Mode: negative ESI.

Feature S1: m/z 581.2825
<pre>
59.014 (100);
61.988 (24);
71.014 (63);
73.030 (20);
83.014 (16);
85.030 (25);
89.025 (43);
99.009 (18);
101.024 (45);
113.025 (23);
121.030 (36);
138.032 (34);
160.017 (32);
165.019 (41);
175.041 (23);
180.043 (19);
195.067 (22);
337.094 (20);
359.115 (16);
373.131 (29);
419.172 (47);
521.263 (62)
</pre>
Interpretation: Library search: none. Ranked ion formulas (unconfirmed): C27H41N4O10- (score 0.19, explains 100%). Neutral losses: C2H4O2 to 521.263. Small ions: 101.024 C4H5O3-, 89.025 C3H5O3-, 85.030 C4H5O2-, 71.014 C3H3O2-, 59.014 C2H3O2-. CE 27.5.

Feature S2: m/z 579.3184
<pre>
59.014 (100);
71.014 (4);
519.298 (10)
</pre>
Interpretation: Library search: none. Ranked ion formulas (unconfirmed): C31H47O10- (score 0.39, explains 77%); C32H43N4O6- (score 0.23, explains 81%). Neutral losses: C2H4O2 to 519.298. Small ions: 59.014 C2H3O2-. CE 27.5.

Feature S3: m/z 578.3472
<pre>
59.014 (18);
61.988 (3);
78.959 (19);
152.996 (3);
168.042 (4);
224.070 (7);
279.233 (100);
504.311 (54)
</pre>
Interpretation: Tentatively the lipid LPC 18:2 (C26H50NO7P, [M+CH3COO]-). Confidence 0.50. CE 27.5.

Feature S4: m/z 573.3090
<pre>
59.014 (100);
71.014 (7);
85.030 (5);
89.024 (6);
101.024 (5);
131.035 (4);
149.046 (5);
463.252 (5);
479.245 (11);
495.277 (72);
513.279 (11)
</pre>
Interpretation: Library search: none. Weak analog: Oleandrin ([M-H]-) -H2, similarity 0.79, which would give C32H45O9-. No confident formula. Small ions: 89.024 C3H5O3-, 85.030 C4H5O2-, 71.014 C3H3O2-, 59.014 C2H3O2-. CE 27.5.

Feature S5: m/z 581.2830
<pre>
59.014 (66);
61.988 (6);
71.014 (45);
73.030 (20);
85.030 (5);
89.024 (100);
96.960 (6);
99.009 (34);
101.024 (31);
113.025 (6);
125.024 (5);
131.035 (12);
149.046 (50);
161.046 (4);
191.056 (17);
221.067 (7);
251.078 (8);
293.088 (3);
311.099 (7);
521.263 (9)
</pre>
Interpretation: Tentative composition C26H45O14-. Confidence 0.63. CE 27.5.

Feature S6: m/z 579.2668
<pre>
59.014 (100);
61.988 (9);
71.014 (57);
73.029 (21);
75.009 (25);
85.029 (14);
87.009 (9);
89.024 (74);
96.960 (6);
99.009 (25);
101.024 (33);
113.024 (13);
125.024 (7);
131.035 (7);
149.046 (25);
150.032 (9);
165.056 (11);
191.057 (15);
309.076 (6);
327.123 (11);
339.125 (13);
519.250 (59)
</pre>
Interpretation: C26H43O14-; most likely C24H40O12 as [M+CH3COO]-. No structure assigned. Confidence 0.84. CE 27.5.

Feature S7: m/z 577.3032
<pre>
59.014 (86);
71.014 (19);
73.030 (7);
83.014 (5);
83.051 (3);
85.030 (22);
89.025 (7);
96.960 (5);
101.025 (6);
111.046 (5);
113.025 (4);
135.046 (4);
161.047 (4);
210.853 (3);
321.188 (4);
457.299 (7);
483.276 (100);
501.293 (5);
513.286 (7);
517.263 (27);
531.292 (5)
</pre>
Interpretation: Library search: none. No confident formula. Small ions: 89.025 C3H5O3-, 85.030 C4H5O2-, 73.030 C3H5O2-, 71.014 C3H3O2-, 59.014 C2H3O2-. CE 27.5.

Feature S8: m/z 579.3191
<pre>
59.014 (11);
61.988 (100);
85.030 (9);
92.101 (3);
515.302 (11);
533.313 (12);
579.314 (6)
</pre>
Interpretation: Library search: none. Ranked ion formulas (unconfirmed): C32H43N4O6- (score 0.20, explains 75%). Small ions: 85.030 C4H5O2-, 59.014 C2H3O2-. CE 27.5.

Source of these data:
Study organism: Crataegus pinnatifida
Mass spectrometer: Q Exactive
Dataset: Reference metabolome of Crataegus pinnatifida, several tissues, redundant spectra removed
